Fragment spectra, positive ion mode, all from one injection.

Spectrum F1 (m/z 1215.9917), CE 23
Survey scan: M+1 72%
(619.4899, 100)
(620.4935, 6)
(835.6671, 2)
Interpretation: Best ion formula, uncertain: C72H136NaO12+. Another ion of the same compound would help confirm this. Much of the strong signal is not assigned to this ion. RT 501 s.

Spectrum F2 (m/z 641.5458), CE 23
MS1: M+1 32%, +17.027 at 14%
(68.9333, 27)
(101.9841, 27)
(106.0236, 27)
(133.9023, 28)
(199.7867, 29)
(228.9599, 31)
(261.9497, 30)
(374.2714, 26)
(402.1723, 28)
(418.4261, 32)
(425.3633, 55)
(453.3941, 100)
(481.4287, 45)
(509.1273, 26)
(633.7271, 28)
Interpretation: The ion is C40H74NaO4+. Another ion of the same compound would help confirm this. RT 502 s.

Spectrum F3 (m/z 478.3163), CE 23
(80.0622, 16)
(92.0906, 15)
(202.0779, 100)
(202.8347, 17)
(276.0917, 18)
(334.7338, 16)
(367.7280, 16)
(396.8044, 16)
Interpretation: Candidate ion formulas, none certain: C27H44NO6+, score 0.15. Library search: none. The spectrum may be mixed. RT 571 s.

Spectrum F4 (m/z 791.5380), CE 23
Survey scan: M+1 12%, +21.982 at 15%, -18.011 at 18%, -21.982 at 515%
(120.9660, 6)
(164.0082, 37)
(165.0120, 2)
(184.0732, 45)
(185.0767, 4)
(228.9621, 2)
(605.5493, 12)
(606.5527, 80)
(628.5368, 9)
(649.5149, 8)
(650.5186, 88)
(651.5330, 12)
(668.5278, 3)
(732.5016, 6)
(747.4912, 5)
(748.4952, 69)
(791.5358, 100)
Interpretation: Best ion formula, uncertain: C45H77NO8P+. The selected precursor is its M+1 isotope peak. RT 456 s.

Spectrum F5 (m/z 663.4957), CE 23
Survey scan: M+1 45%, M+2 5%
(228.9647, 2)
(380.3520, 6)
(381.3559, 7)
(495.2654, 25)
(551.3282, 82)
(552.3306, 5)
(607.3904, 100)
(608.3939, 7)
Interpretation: The ion is C38H72KO6+. Another ion of the same compound would help confirm this. Much of the strong signal is not assigned to this ion. RT 531 s.

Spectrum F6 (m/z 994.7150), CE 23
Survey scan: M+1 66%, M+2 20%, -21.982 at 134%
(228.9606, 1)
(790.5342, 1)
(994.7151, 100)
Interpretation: The ion is C54H101NNaO13+. Another ion of the same compound would help confirm this. RT 478 s.

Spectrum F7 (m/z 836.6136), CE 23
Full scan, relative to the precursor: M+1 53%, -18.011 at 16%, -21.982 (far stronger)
(146.9818, 12) [C2H5NaO4P+]
(184.0732, 62)
(207.9981, 5) [C3H8NNaO6P+]
(264.2683, 10) [C18H34N+]
(612.6068, 4)
(630.6169, 2)
(631.5659, 6) [C41H75O4+]
(651.5331, 8)
(652.5350, 2)
(653.5461, 42)
(654.5535, 2)
(749.4949, 3)
(768.5872, 2)
(777.5345, 63)
(778.5391, 3)
(790.4972, 2)
(793.5079, 4)
(818.6618, 2)
(836.6088, 100) [precursor]
Interpretation: The ion is C46H88NNaO8P+. Another ion of the same compound would help confirm this. Confidence 0.98. RT 494 s.

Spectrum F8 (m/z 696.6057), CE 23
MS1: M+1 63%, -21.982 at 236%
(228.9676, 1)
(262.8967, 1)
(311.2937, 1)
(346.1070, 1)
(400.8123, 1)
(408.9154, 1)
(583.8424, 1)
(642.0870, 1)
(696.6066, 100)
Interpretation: Reads as inorganic or metal-containing ion. Confidence 0.65. RT 535 s.

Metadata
Species: Homo sapiens
Mass spectrometer: Thermo Orbitrap Exploris 240
Time: 24 hours post infection
Strain: HFF-hTERT fibroblasts
Material: cultured fibroblast cells
Treatment: mock infection
Run details: chromatography: Reversed phase; Phenomenex Kinetex C18 (100 x 2.1mm,2.6um); sample source: Primary human fibroblast cells (HFF)
Title: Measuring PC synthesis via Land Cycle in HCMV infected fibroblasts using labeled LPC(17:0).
